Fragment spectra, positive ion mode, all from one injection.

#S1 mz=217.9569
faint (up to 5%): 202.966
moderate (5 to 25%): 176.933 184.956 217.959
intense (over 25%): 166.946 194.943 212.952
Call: Reads as inorganic or metal-containing ion. Confidence 0.80. RT = 63 s

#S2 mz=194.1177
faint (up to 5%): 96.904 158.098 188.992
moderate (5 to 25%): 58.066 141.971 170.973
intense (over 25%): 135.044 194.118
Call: Tentatively (4-carboxyphenyl)methyl-trimethylazanium, C[N+](C)(C)Cc1ccc(C(=O)O)cc1 (C11H16NO2, [M]+). Confidence 0.56. RT = 52 s.
Possible structures for C11H16NO2 [M]+ (probability): (4-carboxyphenyl)methyl-trimethylazanium, C[N+](C)(C)Cc1ccc(C(=O)O)cc1 0.56; (3-carboxyphenyl)methyl-trimethylazanium, C[N+](C)(C)Cc1cccc(C(=O)O)c1 0.06; not listed 0.38
Fragment ions: 194.118 C11H16NO2+ (precursor); 135.044 C8H7O2+ (loss of C3H9N); 58.066 C3H8N+

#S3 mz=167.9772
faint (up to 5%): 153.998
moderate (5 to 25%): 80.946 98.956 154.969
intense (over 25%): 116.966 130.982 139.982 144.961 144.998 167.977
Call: Reads as inorganic or metal-containing ion. Confidence 0.80. RT = 49 s

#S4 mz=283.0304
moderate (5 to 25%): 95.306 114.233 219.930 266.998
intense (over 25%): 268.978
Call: Reads as inorganic or metal-containing ion. A better scan would help confirm this. Confidence 0.78. RT = 62 s

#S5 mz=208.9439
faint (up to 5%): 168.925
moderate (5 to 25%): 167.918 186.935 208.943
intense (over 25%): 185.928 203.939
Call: Reads as inorganic or metal-containing ion. Confidence 0.80. RT = 36 s

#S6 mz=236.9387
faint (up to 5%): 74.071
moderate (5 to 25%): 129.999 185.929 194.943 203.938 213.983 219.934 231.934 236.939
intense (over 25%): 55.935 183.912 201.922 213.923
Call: Reads as inorganic or metal-containing ion. Confidence 0.80. RT = 35 s

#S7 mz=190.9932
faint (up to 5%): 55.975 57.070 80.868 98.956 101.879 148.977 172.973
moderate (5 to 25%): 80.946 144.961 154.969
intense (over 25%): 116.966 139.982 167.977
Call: Reads as inorganic or metal-containing ion. Confidence 0.80. RT = 52 s

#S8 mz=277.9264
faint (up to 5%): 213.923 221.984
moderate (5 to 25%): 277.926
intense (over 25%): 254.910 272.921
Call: Reads as inorganic or metal-containing ion. Confidence 0.80. RT = 36 s

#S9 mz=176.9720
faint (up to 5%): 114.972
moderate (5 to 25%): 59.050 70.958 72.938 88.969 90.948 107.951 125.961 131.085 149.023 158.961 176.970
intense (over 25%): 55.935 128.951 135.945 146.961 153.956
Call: Reads as inorganic or metal-containing ion. Confidence 0.80. RT = 107 s

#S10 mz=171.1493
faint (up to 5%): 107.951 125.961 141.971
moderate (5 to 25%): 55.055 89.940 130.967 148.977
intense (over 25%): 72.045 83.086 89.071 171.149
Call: Likely formula C9H18N2O ([M+H]+, ion C9H19N2O+). Confidence 0.89. RT = 75 s.
Possible structures for C9H18N2O [M+H]+ (probability): 3-Cyclohexyl-1,1-dimethylurea, CN(C)C(=O)NC1CCCCC1 0.14; not listed 0.86
Fragment ions: 171.149 C9H19N2O+ (precursor); 89.071 C3H9N2O+ (loss of C6H10); 83.086 C6H11+ (loss of C3H8N2O); 72.045 C3H6NO+ (loss of C6H13N); 55.055 C4H7+

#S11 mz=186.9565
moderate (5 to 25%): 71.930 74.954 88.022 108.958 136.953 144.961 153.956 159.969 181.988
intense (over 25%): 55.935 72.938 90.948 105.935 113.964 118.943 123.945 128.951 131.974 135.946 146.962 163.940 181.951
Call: Reads as inorganic or metal-containing ion. Confidence 0.80. RT = 86 s

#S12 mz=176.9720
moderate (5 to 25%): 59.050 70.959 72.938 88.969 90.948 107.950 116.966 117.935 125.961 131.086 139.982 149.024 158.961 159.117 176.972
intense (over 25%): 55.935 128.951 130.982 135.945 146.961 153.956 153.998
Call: Reads as inorganic or metal-containing ion. Confidence 0.80. RT = 51 s

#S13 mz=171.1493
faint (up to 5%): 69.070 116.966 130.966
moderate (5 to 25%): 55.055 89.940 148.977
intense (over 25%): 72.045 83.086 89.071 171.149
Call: Likely formula C9H18N2O ([M+H]+, ion C9H19N2O+). Confidence 0.89. RT = 21 s.
Possible structures for C9H18N2O [M+H]+ (probability): 3-Cyclohexyl-1,1-dimethylurea, CN(C)C(=O)NC1CCCCC1 0.14; not listed 0.86
Fragment ions: 171.149 C9H19N2O+ (precursor); 89.071 C3H9N2O+ (loss of C6H10); 83.086 C6H11+ (loss of C3H8N2O); 72.045 C3H6NO+ (loss of C6H13N); 55.055 C4H7+

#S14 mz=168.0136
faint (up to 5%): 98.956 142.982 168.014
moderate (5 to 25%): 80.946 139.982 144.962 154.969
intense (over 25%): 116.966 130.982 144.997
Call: Reads as inorganic or metal-containing ion. Confidence 0.80. RT = 47 s

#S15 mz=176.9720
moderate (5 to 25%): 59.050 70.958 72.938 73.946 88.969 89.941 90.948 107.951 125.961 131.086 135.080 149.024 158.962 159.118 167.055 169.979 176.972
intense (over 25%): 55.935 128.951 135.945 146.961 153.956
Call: Reads as inorganic or metal-containing ion. Confidence 0.80. RT = 21 s

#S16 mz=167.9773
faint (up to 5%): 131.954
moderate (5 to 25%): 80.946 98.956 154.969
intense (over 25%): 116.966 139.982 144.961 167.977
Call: Reads as inorganic or metal-containing ion. Confidence 0.80. RT = 98 s

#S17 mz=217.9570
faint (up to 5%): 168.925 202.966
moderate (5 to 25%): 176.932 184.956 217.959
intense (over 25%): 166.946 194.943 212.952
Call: Reads as inorganic or metal-containing ion. Confidence 0.80. RT = 95 s

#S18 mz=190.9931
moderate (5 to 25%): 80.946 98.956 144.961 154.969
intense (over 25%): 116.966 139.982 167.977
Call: Reads as inorganic or metal-containing ion. Confidence 0.80. RT = 106 s

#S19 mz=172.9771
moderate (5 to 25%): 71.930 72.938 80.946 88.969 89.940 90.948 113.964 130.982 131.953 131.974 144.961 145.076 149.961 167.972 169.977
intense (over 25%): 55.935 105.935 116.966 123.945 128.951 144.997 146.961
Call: Reads as inorganic or metal-containing ion. Confidence 0.80. RT = 40 s

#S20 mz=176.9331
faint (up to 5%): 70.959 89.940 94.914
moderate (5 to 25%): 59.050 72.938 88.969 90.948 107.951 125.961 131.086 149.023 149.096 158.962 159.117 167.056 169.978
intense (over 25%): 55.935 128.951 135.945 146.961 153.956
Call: Reads as inorganic or metal-containing ion. Confidence 0.65. RT = 37 s

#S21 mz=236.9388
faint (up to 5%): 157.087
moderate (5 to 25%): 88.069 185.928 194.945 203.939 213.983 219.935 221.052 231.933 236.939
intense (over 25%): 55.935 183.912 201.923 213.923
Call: Reads as inorganic or metal-containing ion. Confidence 0.80. RT = 59 s

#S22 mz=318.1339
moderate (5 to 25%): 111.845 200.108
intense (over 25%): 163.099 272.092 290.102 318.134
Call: Likely formula C17H19NO5 ([M+H]+, ion C17H20NO5+). Confidence 0.85. RT = 82 s.
Fragment ions: 318.134 C17H20NO5+ (precursor); 290.102 C15H16NO5+ (loss of C2H4); 272.092 C15H14NO4+ (loss of C2H6O); 200.108 C13H14NO+; 163.099 C10H13NO+•

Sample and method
Instrument: Q Exactive HF
Preparation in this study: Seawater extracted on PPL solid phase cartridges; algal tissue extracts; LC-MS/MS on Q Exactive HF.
Run type: pooled QC
Dataset: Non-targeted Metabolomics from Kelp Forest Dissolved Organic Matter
